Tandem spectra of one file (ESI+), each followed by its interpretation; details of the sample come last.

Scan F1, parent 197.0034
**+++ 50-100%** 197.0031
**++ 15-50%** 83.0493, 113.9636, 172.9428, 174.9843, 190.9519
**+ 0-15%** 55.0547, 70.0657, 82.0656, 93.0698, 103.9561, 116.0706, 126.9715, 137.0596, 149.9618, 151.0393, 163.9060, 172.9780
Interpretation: Reads as inorganic or metal-containing ion. RT = 113 s

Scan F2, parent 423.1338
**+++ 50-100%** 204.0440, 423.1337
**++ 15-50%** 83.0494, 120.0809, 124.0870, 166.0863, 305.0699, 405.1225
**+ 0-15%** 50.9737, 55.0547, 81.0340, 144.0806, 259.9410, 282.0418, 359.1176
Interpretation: Mass differences fit H2O to 405.1225, CH2O2 + H2O to 359.1176. Low-mass fragments fit 144.0806 C10H10N+, 124.0870 C6H10N3+, 120.0809 C8H10N+, 83.0494 C5H7O+, 81.0340 C5H5O+, 55.0547 C4H7+. Formula candidates: C18H23N4O6S+ 0.22. RT = 127 s

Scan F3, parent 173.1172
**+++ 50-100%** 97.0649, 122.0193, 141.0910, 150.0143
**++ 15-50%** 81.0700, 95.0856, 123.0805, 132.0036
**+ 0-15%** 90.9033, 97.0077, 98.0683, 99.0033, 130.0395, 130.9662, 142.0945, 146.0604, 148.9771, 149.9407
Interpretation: Ion C9H17O3+, likely [M+H]+ of C9H16O3; structure open. RT = 130 s.
Peaks:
81.0700: C6H9+ (C3H8O3 lost)
95.0856: C7H11+ (C2H6O3 lost)
97.0649: C6H9O+ (C3H8O2 lost)
123.0805: C8H11O+ (CH6O2 lost)
141.0910: C8H13O2+ (CH4O lost)

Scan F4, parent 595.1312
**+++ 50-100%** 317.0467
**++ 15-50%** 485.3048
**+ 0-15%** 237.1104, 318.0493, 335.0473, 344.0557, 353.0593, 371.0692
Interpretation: Formula candidates: C30H24N2NaO10+ 0.13. RT = 142 s

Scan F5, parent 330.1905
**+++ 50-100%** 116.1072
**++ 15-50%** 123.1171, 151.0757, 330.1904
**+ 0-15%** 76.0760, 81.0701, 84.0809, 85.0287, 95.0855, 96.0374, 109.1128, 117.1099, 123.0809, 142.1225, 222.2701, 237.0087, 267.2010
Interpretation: Ion C16H28NO6+, likely [M+H]+ of C16H27NO6; structure open. A better scan would help confirm this. RT = 153 s.
Peaks:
76.0760: C3H10NO+
81.0701: C6H9+
84.0809: C5H10N+
85.0287: C4H5O2+
116.1072: C6H14NO+
123.0809: C8H11O+
123.1171: C9H15+
151.0757: C9H11O2+
330.1904: precursor

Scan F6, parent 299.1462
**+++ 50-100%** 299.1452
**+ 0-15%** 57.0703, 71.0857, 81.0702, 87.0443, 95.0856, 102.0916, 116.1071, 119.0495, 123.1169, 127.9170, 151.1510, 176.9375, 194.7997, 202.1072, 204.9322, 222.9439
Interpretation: Ion formula probably C13H24NaO6+. This ion alone may not settle the call. RT = 178 s

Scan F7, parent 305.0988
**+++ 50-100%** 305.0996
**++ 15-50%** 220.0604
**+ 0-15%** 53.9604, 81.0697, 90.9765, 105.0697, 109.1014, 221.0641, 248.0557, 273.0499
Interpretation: Ion formula probably C14H18NaO6+. This ion alone may not settle the call. RT = 196 s

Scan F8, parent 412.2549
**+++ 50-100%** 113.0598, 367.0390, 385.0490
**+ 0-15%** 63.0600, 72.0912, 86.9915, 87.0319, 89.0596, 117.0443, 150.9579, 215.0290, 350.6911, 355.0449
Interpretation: Low-mass fragments fit 117.0443 C7H5N2+, 113.0598 C6H9O2+, 89.0596 C4H9O2+. RT = 215 s

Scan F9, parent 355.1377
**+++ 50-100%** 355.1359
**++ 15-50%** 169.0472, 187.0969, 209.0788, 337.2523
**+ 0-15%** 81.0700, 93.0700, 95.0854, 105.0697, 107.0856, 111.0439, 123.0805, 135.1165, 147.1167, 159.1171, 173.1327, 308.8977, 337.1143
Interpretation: Ion C15H24NaO8+, likely [M+Na]+ of C15H24O8; structure open. A better scan would help confirm this. RT = 224 s.
Possible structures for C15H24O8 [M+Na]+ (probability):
6-[2-(5-carboxypentanoyloxy)propoxy]-6-oxohexanoic acid, CC(COC(=O)CCCCC(=O)O)OC(=O)CCCCC(=O)O, p=0.36
6-[3-(5-carboxypentanoyloxy)propoxy]-6-oxohexanoic acid, O=C(O)CCCCC(=O)OCCCOC(=O)CCCCC(=O)O, p=0.06
6-[1-(5-carboxypentanoyloxy)propoxy]-6-oxohexanoic acid, CCC(OC(=O)CCCCC(=O)O)OC(=O)CCCCC(=O)O, p=0.03
not listed, p=0.55
Peaks:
81.0700: C6H9+
93.0700: C7H9+
95.0854: C7H11+
105.0697: C8H9+
107.0856: C8H11+
111.0439: C6H7O2+
123.0805: C8H11O+
135.1165: C10H15+
147.1167: C11H15+
159.1171: C12H15+
169.0472: C6H10NaO4+
173.1327: C13H17+
187.0969: C9H15O4+
209.0788: C9H14NaO4+
355.1359: precursor

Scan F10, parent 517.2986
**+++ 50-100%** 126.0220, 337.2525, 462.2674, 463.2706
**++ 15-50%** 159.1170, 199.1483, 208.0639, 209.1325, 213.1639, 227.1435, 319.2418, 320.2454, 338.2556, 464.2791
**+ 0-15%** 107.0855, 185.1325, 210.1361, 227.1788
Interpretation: Ion formula probably C22H41N6O8+. This spectrum alone may not be enough to confirm it. RT = 251 s.
Peaks:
107.0855: C8H11+
159.1170: C12H15+
185.1325: C14H17+
199.1483: C15H19+
208.0639: C13H8N2O+•
209.1325: C16H17+
213.1639: C16H21+
227.1435: C16H19O+
227.1788: C17H23+
320.2454: C17H30N5O+
462.2674: C20H38N4O8+•

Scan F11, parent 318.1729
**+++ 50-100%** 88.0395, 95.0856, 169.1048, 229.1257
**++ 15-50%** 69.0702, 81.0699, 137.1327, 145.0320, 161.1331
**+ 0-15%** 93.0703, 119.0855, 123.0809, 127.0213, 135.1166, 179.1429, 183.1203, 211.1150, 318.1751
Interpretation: Ion C15H28NO4S+, likely [M+H]+ of C15H27NO4S; structure open. RT = 257 s.
Possible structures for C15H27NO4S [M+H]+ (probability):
CCCCCCC=CCC(CC(=O)O)SCC(N)C(=O)O (in silico), p=0.05
CCCCCCCC1CC(SCC(N)C(=O)O)CC(=O)O1 (in silico), p=0.05
not listed, p=0.90
Peaks:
69.0702: C5H9+
81.0699: C6H9+
88.0395: C3H6NO2+
93.0703: C7H9+
95.0856: C7H11+
119.0855: C9H11+
123.0809: C8H11O+
127.0213: C6H7OS+
135.1166: C10H15+
137.1327: C10H17+
145.0320: C6H9O2S+
161.1331: C12H17+
169.1048: C10H17S+
179.1429: C12H19O+
183.1203: C11H19S+
211.1150: C12H19OS+
229.1257: C12H21O2S+ (C3H7NO2 lost)
318.1751: precursor

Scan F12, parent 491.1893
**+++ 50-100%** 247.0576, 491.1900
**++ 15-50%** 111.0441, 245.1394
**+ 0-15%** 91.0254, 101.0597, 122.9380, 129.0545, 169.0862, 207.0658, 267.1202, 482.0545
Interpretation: Ion C23H32NaO10+, likely [M+Na]+ of C23H32O10; structure open. RT = 273 s.
Possible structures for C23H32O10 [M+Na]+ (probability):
CC(O)COC(=O)CCCCC(=O)OC(C)COC(=O)c1ccccc1C(=O)OC(C)CO, p=0.18
not listed, p=0.82
Peaks:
101.0597: C5H9O2+
111.0441: C6H7O2+
129.0545: C6H9O3+
169.0862: C9H13O3+
207.0658: C11H11O4+
245.1394: C12H21O5+
247.0576: C11H12NaO5+
267.1202: C12H20NaO5+
491.1900: precursor

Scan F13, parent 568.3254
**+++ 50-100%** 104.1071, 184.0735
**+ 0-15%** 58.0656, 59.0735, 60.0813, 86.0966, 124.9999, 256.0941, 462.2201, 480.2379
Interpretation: A weak lead: PC 18:1;O2, C26H50NO10P, [M+H]+. RT = 282 s.
Peaks:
60.0813: C3H10N+
86.0966: C5H12N+
104.1071: C5H14NO+
124.9999: C2H6O4P+
184.0735: C5H15NO4P+
480.2379: C21H39NO9P+ (C5H12O lost)

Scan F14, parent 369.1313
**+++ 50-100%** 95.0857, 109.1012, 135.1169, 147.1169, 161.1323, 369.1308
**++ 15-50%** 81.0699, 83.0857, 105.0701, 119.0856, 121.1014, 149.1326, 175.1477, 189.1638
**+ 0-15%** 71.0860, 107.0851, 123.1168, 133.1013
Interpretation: Low-mass fragments fit 161.1323 C12H17+, 149.1326 C11H17+, 147.1169 C11H15+, 135.1169 C10H15+, 133.1013 C10H13+, 123.1168 C9H15+, 121.1014 C9H13+, 119.0856 C9H11+, 109.1012 C8H13+, 107.0851 C8H11+, 105.0701 C8H9+, 95.0857 C7H11+, 83.0857 C6H11+, 81.0699 C6H9+, 71.0860 C5H11+. RT = 295 s

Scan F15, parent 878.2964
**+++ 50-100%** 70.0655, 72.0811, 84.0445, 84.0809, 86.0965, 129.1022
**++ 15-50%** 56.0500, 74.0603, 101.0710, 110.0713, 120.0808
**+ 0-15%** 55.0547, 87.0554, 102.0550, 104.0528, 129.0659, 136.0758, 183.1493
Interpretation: Low-mass fragments fit 136.0758 C8H10NO+, 129.1022 C6H13N2O+, 129.0659 C5H9N2O2+, 120.0808 C8H10N+, 110.0713 C5H8N3+, 102.0550 C4H8NO2+, 101.0710 C4H9N2O+, 87.0554 C3H7N2O+, 86.0965 C5H12N+, 84.0809 C5H10N+, 84.0445 C4H6NO+, 74.0603 C3H8NO+, 72.0811 C4H10N+, 70.0655 C4H8N+, 56.0500 C3H6N+, 55.0547 C4H7+. RT = 311 s
